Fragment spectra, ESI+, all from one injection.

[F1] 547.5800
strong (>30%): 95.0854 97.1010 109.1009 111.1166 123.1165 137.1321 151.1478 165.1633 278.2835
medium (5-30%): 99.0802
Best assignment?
Ranked ion formulas (unconfirmed): C38H75O+ (88% of fragment height). If right, neutral C38H74O, [M+H]+. Assuming C38H75O+: peaks explained: 165.1633 C12H21+, 151.1478 C11H19+, 137.1321 C10H17+, 123.1165 C9H15+, 111.1166 C8H15+, 109.1009 C8H13+, 99.0802 C6H11O+, 97.1010 C7H13+, 95.0854 C7H11+. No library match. Eluted at 4032 s.

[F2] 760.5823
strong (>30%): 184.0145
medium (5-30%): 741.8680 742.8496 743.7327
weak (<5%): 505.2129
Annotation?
Likely the lipid PC 34:1 (C42H82NO8P, [M+H]+). Eluted at 4035 s.
Peak assignments: 184.0145 = C7H7NO3P+

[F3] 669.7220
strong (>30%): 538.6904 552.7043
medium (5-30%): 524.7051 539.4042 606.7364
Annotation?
Likely inorganic or metal-containing ion. Eluted at 4038 s.

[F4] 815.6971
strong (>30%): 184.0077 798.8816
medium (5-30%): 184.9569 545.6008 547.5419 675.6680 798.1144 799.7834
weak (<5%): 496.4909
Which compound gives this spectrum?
Ion formula probably C47H96N2O6P+. Eluted at 4046 s.

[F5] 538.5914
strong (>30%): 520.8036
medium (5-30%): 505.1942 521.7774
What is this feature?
Ion formula probably C36H76NO+. This scan alone may not settle the call. Eluted at 4048 s.

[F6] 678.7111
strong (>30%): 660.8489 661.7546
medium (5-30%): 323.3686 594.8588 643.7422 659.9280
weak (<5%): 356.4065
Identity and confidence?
Likely inorganic or metal-containing ion. This scan alone may not settle the call. Eluted at 4050 s.

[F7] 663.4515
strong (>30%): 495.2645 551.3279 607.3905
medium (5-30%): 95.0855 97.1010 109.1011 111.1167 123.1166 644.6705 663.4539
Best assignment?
Tentatively Tris(2,4-di-tert-butylphenyl)phosphate, CC(C)(C)c1ccc(OP(=O)(Oc2ccc(C(C)(C)C)cc2C(C)(C)C)Oc2ccc(C(C)(C)C)cc2C(C)(C)C)c(C(C)(C)C)c1 or a related isomer (C42H63O4P, [M+H]+). Eluted at 4051 s.
Ranked candidates for C42H63O4P [M+H]+: 36% Tris(2,4-di-tert-butylphenyl)phosphate, CC(C)(C)c1ccc(OP(=O)(Oc2ccc(C(C)(C)C)cc2C(C)(C)C)Oc2ccc(C(C)(C)C)cc2C(C)(C)C)c(C(C)(C)C)c1 | 4% tris(3,5-ditert-butylphenyl) phosphate, CC(C)(C)c1cc(OP(=O)(Oc2cc(C(C)(C)C)cc(C(C)(C)C)c2)Oc2cc(C(C)(C)C)cc(C(C)(C)C)c2)cc(C(C)(C)C)c1 | 60% not listed
Peak assignments: 663.4539 = precursor | 607.3905 = C38H56O4P+ | 551.3279 = C34H48O4P+ | 495.2645 = C30H40O4P+ | 123.1166 = C9H15+ | 111.1167 = C8H15+ | 109.1011 = C8H13+ | 97.1010 = C7H13+ | 95.0855 = C7H11+

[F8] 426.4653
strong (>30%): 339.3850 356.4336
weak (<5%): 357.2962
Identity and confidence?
Ion formula probably C28H60NO+. Eluted at 4053 s.

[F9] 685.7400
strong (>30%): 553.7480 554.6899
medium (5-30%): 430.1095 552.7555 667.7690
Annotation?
Likely inorganic or metal-containing ion. Eluted at 4055 s.

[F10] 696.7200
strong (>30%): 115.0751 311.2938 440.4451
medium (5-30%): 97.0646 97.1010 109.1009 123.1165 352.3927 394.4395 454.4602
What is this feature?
Ranked ion formulas (unconfirmed): C45H94NO3+ (88% of fragment height). Assuming C45H94NO3+: assigned ions: 454.4602 C29H60NO2+, 440.4451 C28H58NO2+, 394.4395 C27H56N+, 352.3927 C24H50N+, 311.2938 C20H39O2+, 123.1165 C9H15+, 115.0751 C6H11O2+, 109.1009 C8H13+, 97.1010 C7H13+, 97.0646 C6H9O+. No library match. Eluted at 4056 s.

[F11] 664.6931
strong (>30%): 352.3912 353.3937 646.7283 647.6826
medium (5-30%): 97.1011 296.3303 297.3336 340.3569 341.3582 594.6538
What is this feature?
Ion formula probably C44H90NO2+. This scan alone may not settle the call. Eluted at 4073 s.
Peak assignments: 594.6538 = C40H84NO+ | 352.3912 = C24H50N+ | 340.3569 = C22H46NO+ | 296.3303 = C20H42N+ | 97.1011 = C7H13+

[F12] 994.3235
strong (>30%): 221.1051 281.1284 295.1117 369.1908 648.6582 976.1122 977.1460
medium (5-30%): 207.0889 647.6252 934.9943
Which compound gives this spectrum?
Likely siloxane background ion. This scan alone may not settle the call. Eluted at 4075 s.

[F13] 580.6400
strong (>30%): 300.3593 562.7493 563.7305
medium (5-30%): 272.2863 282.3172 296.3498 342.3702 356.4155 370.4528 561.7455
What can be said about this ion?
Ion formula C39H82NO+; adduct and structure open. This scan alone may not settle the call. Eluted at 4076 s.

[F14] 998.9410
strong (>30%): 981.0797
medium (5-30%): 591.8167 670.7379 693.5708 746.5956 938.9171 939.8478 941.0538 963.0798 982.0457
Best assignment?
Ion formula probably C65H124NO5+. This scan alone may not settle the call. Eluted at 4080 s.

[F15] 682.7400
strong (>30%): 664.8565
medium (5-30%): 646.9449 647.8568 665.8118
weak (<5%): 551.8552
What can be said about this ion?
Likely inorganic or metal-containing ion. Eluted at 4080 s.

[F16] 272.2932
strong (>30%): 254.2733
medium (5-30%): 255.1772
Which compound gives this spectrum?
Ion formula probably C17H38NO+. This scan alone may not settle the call. Much of the strong signal is not assigned to this ion. Eluted at 4081 s.

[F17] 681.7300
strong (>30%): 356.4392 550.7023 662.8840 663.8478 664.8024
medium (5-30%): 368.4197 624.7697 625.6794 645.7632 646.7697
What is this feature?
Likely inorganic or metal-containing ion. Eluted at 4082 s.

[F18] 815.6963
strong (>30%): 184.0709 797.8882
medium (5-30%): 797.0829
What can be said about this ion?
Ion formula C47H96N2O6P+; adduct and structure open. Much of the strong signal is not assigned to this ion. Eluted at 4085 s.

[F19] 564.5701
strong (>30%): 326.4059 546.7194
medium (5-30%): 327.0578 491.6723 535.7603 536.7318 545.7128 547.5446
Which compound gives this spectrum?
Ion formula probably C37H74NO2+. Eluted at 4086 s.

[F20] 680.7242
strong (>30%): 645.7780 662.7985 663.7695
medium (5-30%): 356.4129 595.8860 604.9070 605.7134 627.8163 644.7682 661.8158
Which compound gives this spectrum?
Likely inorganic or metal-containing ion. Eluted at 4094 s.

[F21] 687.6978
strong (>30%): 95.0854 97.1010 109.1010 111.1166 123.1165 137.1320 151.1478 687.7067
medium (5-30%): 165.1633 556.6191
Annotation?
Ranked ion formulas (unconfirmed): C47H91O2+ (91% of fragment height). Assuming C47H91O2+: main product ions: 165.1633 C12H21+, 151.1478 C11H19+, 137.1320 C10H17+, 123.1165 C9H15+, 111.1166 C8H15+, 109.1010 C8H13+, 97.1010 C7H13+, 95.0854 C7H11+. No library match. Eluted at 4100 s.

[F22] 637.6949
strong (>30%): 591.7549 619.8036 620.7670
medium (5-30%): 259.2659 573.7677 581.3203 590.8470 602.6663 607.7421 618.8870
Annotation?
Likely inorganic or metal-containing ion. Eluted at 4103 s.

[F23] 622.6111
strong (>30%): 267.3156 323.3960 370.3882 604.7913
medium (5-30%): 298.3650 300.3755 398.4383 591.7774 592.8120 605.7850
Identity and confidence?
Ion formula probably C40H80NO3+. This scan alone may not settle the call. Eluted at 4111 s.

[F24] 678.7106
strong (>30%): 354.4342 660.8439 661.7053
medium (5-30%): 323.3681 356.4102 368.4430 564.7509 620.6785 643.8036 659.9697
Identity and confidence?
Ion formula C45H92NO2+; adduct and structure open. This scan alone may not settle the call. Eluted at 4111 s.

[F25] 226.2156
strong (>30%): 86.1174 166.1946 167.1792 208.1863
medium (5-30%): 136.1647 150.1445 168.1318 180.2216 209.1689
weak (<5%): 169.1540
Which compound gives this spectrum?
Ion formula probably C14H28NO+. Much of the strong signal is not assigned to this ion. Eluted at 4122 s.

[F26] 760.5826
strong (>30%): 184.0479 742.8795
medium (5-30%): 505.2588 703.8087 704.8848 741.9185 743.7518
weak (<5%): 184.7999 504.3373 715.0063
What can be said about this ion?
Ion formula C42H83NO8P+; adduct and structure open. This scan alone may not settle the call. Eluted at 4123 s.

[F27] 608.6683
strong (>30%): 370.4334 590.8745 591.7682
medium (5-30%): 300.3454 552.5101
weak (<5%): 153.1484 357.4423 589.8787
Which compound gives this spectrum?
Ion formula probably C41H86NO+. This scan alone may not settle the call. Eluted at 4125 s.

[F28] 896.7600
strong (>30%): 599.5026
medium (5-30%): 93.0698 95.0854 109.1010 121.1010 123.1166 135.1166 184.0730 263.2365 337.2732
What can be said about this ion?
Ion formula probably C57H102NO6+. Eluted at 4126 s.
Peak assignments: 599.5026 = C39H67O4+ | 337.2732 = C21H37O3+ | 263.2365 = C18H31O+ | 184.0730 = C9H12O4+• | 135.1166 = C10H15+ | 123.1166 = C9H15+ | 121.1010 = C9H13+ | 109.1010 = C8H13+ | 95.0854 = C7H11+ | 93.0698 = C7H9+

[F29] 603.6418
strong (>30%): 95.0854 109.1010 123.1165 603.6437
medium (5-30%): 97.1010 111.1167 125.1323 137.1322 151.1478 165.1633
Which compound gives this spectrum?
Ion formula probably C42H83O+. Eluted at 4129 s.
Peak assignments: 603.6437 = precursor | 165.1633 = C12H21+ | 151.1478 = C11H19+ | 137.1322 = C10H17+ | 125.1323 = C9H17+ | 123.1165 = C9H15+ | 111.1167 = C8H15+ | 109.1010 = C8H13+ | 97.1010 = C7H13+ | 95.0854 = C7H11+

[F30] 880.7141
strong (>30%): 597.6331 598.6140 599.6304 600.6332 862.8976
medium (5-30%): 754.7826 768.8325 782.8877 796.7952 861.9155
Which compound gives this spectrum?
Ion formula C52H99NO7P+; adduct and structure open. This scan alone may not settle the call. Eluted at 4132 s.

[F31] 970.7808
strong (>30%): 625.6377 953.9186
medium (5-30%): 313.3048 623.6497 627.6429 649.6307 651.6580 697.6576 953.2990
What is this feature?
Ion formula probably C63H104NO6+. This scan alone may not settle the call. Eluted at 4133 s.
Peak assignments: 623.6497 = C45H83+

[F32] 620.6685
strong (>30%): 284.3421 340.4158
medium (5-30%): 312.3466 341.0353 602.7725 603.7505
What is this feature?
Ion formula probably C42H86NO+. This scan alone may not settle the call. Eluted at 4137 s.

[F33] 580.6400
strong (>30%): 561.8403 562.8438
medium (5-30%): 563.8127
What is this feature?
Ion formula probably C39H82NO+. This scan alone may not settle the call. Eluted at 4137 s.

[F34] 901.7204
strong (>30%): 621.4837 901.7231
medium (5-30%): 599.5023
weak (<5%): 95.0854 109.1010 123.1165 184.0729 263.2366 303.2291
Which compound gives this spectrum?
Ion formula probably C57H98NaO6+. Eluted at 4138 s.
Peak assignments: 901.7231 = precursor | 303.2291 = C18H32NaO2+ | 263.2366 = C18H31O+ | 184.0729 = C9H12O4+• | 123.1165 = C9H15+ | 109.1010 = C8H13+ | 95.0854 = C7H11+

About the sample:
Sample origin: Homo sapiens
Acquired on: LTQ Orbitrap Velos
Method: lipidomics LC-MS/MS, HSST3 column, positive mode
Material: primary lung fibroblasts
Treatment: mock infection (control)
Time: 0 h
Data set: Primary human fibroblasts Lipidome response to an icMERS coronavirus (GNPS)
